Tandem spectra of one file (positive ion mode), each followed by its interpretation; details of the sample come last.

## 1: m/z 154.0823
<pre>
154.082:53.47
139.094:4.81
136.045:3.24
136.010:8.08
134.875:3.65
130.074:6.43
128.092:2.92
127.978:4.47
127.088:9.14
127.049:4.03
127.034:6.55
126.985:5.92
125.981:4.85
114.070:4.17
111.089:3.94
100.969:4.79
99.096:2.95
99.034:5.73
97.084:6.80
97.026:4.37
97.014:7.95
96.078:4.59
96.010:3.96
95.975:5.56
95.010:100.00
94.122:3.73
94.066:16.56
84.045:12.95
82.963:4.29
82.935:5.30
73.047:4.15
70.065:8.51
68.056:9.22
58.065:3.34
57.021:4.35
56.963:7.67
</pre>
Best ion formula, uncertain: C6H13NNaO2+. Another ion of the same compound would help confirm this. Elutes at 22 s.
Peaks:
- m/z 70.065 C4H8N+
- m/z 84.045 C4H6NO+
- m/z 94.066 C6H8N+
- m/z 95.010 C3H4NaO2+
- m/z 96.078 C4H11NNa+
- m/z 97.026 C3H6NaO2+
- m/z 154.082 precursor

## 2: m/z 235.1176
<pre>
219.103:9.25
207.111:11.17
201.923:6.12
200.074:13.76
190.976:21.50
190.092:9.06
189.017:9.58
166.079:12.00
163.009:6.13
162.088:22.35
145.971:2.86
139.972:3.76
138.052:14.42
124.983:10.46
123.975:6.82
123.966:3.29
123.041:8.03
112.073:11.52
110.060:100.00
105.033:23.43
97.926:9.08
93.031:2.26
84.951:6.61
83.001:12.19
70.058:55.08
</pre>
Tentatively Cyclo(his-pro), O=C1C(Cc2cnc[nH]2)N=C(O)C2CCCN12 (C11H14N4O2, [M+H]+). Class: Carboxylic acids and derivatives. This scan alone may not settle the call. Elutes at 24 s.
Peaks:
- m/z 105.033 C7H5O+
- m/z 110.060 C6H8NO+
Possible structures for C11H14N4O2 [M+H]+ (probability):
- Cyclo(his-pro), O=C1C(Cc2cnc[nH]2)N=C(O)C2CCCN12 (53%)
- other (47%)

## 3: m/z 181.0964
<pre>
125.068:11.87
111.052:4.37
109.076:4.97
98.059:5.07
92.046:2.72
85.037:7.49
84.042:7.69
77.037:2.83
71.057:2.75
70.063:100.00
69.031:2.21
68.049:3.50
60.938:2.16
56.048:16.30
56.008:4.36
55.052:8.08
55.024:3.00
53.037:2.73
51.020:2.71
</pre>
Composition C9H13N2O2+; not identified further. This scan alone may not settle the call. Some main peaks are unassigned, so the spectrum may be mixed. Elutes at 25 s.

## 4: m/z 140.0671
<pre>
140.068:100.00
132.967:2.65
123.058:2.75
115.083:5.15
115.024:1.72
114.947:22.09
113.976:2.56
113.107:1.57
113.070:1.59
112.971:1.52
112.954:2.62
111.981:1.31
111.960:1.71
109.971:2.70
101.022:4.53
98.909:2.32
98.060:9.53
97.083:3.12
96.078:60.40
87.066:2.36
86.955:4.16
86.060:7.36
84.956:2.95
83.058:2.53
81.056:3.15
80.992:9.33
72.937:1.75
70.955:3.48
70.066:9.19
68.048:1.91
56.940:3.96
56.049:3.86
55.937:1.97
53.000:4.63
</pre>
Best ion formula, uncertain: C5H11NNaO2+. This scan alone may not settle the call. Elutes at 28 s.
Peaks:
- m/z 53.000 CH2NaO+
- m/z 56.049 C3H6N+
- m/z 70.066 C4H8N+
- m/z 86.060 C4H8NO+
- m/z 96.078 C4H11NNa+
- m/z 98.060 C5H8NO+
- m/z 140.068 precursor

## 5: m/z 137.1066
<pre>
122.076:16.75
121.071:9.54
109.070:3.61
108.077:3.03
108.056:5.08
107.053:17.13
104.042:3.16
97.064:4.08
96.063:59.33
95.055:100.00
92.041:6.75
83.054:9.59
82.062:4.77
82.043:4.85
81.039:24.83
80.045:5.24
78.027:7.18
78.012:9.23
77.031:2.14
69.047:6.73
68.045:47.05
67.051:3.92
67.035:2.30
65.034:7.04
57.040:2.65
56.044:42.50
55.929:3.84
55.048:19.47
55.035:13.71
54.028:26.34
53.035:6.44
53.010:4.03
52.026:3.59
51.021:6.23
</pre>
Best ion formula, uncertain: C8H13N2+. Some main peaks are unassigned, so the spectrum may be mixed. Elutes at 30 s.

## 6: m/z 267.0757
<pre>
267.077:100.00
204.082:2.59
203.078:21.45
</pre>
Best ion formula, uncertain: C10H16N2NaO3S+. This scan alone may not settle the call. Elutes at 32 s.
Peaks:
- m/z 203.078 C9H12N2NaO2+
- m/z 267.077 precursor
Possible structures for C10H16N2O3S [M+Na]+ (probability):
- Cyclo(L-Pro-OMet), C[S+]([O-])CCC1NC(=O)C2CCCN2C1=O (26%)
- other (74%)

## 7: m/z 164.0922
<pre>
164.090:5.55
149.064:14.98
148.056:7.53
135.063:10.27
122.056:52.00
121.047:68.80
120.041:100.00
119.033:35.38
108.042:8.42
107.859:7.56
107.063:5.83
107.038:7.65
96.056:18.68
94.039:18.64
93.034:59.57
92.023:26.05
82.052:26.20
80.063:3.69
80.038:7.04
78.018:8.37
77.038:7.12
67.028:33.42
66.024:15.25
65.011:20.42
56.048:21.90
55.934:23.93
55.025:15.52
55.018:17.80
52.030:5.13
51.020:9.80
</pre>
Tentatively 6-dimethylaminopurine, CN(C)c1ncnc2nc[nH]c12 (C7H9N5, [M+H]+). Some main peaks are unassigned, so the spectrum may be mixed. Elutes at 32 s.

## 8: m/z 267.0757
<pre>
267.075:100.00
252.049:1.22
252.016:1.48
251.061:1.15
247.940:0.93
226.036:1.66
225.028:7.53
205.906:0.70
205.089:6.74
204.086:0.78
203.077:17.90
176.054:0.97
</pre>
Best ion formula, uncertain: C10H16N2NaO3S+. This scan alone may not settle the call. Elutes at 33 s.
Peaks:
- m/z 203.077 C9H12N2NaO2+
- m/z 225.028 C7H10N2NaO3S+
- m/z 267.075 precursor
Possible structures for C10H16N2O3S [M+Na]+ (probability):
- Cyclo(L-Pro-OMet), C[S+]([O-])CCC1NC(=O)C2CCCN2C1=O (26%)
- other (74%)

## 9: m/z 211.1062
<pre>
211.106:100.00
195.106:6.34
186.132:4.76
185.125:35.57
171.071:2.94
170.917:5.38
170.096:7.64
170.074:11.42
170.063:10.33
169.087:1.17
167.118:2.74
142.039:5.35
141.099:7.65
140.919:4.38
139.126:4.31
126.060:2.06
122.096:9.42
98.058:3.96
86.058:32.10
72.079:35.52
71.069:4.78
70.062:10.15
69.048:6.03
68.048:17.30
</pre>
Best ion formula, uncertain: C10H15N2O3+. This scan alone may not settle the call. Elutes at 33 s.

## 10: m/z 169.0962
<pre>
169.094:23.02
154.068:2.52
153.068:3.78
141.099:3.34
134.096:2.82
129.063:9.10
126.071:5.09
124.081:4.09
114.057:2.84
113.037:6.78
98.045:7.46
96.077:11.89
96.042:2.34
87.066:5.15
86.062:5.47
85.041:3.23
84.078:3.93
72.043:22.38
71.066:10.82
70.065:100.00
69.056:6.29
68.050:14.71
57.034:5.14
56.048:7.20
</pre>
Likely formula C8H12N2O2 ([M+H]+, ion C8H13N2O2+). This scan alone may not settle the call. Elutes at 35 s.
Peaks:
- m/z 56.048 C3H6N+
- m/z 57.034 C3H5O+
- m/z 68.050 C4H6N+
- m/z 70.065 C4H8N+
- m/z 72.043 C3H6NO+
Possible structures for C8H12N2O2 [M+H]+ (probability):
- Cyclo(-Ala-Pro), CC1N=C(O)C2CCCN2C1=O (30%)
- other (70%)

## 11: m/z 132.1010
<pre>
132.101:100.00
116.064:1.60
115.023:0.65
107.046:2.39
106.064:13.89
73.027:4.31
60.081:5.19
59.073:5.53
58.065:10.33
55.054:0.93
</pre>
Likely formula C6H14NO2 ([M]+, ion C6H14NO2+). Elutes at 42 s.
Peaks:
- m/z 55.054 C4H7+
- m/z 58.065 C3H8N+
- m/z 60.081 C3H10N+
- m/z 73.027 C3H5O2+
- m/z 132.101 precursor
Possible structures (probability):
- (2-hydroxy-3-oxopropyl)-trimethylazanium, C[N+](C)(C)CC(O)C=O as [M]+ (24%)
- Beta-alanine betaine, C[N+](C)(C)CCC(=O)[O-] as [M+H]+ (4%)
- (2-methoxy-2-oxoethyl)-trimethylazanium, COC(=O)C[N+](C)(C)C as [M]+ (4%)
- other (68%)

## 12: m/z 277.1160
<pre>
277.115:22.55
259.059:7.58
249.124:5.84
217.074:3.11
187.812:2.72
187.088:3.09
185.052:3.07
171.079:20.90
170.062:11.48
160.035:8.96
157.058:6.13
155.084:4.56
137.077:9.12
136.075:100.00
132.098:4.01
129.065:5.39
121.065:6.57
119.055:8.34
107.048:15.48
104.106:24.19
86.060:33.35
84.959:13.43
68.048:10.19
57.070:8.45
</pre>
Likely formula C14H16N2O4 ([M+H]+, ion C14H17N2O4+). Class: Carboxylic acids and derivatives. Elutes at 47 s.
Peaks:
- m/z 57.070 C4H9+
- m/z 68.048 C4H6N+
- m/z 86.060 C4H8NO+
- m/z 107.048 C7H7O+
- m/z 121.065 C8H9O+
- m/z 129.065 C5H9N2O2+
- m/z 136.075 C8H10NO+
- m/z 155.084 C12H11+
- m/z 171.079 C12H11O+
- m/z 249.124 C13H17N2O3+
- m/z 277.115 precursor
Possible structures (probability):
- cyclo(3-Hydroxy-Pro-Tyr), O=C1NC(Cc2ccc(O)cc2)C(=O)N2CC(O)CC12 as [M+H]+ (24%)
- YHP dipeptide, NC(Cc1ccc(O)cc1)C(=O)N1CC(O)CC1C(=O)O as [M+H-H2O]+ (6%)
- CC(=O)NC(C)C(=O)NC(Cc1ccc(O)cc1)C(=O)O as [M+H-H2O]+ (3%)
- other (67%)

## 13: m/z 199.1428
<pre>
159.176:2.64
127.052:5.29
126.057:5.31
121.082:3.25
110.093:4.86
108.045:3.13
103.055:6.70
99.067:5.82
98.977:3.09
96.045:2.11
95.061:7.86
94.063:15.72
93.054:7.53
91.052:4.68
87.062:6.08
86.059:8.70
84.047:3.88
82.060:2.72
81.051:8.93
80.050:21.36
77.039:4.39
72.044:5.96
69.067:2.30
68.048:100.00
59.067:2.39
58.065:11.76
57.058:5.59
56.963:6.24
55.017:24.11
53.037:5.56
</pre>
Best ion formula, uncertain: C10H19N2O2+. This scan alone may not settle the call. Elutes at 60 s.
Peaks:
- m/z 53.037 C4H5+
- m/z 55.017 C3H3O+
- m/z 58.065 C3H8N+
- m/z 68.048 C4H6N+
- m/z 72.044 C3H6NO+
- m/z 77.039 C6H5+
- m/z 80.050 C5H6N+
- m/z 86.059 C4H8NO+
- m/z 91.052 C2H7N2O2+
- m/z 95.061 C5H7N2+
- m/z 103.055 C8H7+

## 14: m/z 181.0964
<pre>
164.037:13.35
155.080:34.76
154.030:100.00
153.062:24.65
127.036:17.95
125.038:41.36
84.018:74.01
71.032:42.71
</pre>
Composition C9H13N2O2+; not identified further. This scan alone may not settle the call. Elutes at 63 s.

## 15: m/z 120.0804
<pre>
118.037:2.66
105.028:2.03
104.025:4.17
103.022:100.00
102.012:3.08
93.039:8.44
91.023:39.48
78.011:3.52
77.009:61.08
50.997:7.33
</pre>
Best ion formula, uncertain: C8H10N+. Some main peaks are unassigned, so the spectrum may be mixed. Elutes at 65 s.

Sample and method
Sample origin: Antarctic bacteria
Acquired on: Agilent QTOF
Sample: treatment: sodium nitroprusside (SNP)
Dataset: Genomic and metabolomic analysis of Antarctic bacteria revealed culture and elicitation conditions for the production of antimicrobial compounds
